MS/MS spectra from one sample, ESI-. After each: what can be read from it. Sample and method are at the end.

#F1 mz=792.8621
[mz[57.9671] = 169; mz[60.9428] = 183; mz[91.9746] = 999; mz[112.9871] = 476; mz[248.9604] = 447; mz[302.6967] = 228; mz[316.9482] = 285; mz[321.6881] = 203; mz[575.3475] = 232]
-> Probably not a sample metabolite as such: salt cluster ion, C12H12O24Na11-. tR 1520 s. CE 27.5.

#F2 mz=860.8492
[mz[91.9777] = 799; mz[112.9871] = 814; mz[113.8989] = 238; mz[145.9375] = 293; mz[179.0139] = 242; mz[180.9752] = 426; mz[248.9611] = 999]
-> Probably not a sample metabolite as such: salt cluster ion, C13H13O26Na12-. tR 1520 s. CE 27.5.

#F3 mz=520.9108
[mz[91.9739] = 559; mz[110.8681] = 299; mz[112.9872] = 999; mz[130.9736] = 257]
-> Reads as inorganic or metal-containing ion. tR 1524 s. CE 27.5.

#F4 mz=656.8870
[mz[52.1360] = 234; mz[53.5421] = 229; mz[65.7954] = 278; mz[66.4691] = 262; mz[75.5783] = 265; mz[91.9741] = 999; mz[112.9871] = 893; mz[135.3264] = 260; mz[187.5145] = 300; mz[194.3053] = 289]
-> Reads as inorganic or metal-containing ion. tR 1536 s. CE 27.5.

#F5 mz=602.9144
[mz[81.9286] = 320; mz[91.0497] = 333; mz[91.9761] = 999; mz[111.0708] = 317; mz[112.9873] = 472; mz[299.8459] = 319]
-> Reads as inorganic or metal-containing ion. tR 1539 s. CE 27.5.

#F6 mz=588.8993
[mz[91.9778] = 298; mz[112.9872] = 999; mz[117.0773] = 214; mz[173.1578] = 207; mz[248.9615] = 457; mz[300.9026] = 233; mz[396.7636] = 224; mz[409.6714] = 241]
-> Reads as inorganic or metal-containing ion. tR 1543 s. CE 27.5.

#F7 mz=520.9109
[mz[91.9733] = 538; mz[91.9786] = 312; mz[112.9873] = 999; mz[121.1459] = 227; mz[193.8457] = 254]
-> Reads as inorganic or metal-containing ion. tR 1545 s. CE 27.5.

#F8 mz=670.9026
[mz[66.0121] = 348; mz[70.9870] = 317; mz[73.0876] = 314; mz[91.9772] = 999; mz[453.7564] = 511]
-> Reads as inorganic or metal-containing ion. tR 1550 s. CE 27.5.

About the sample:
MS platform: Thermo Q Exactive Orbitrap
Run type: pooled QC
This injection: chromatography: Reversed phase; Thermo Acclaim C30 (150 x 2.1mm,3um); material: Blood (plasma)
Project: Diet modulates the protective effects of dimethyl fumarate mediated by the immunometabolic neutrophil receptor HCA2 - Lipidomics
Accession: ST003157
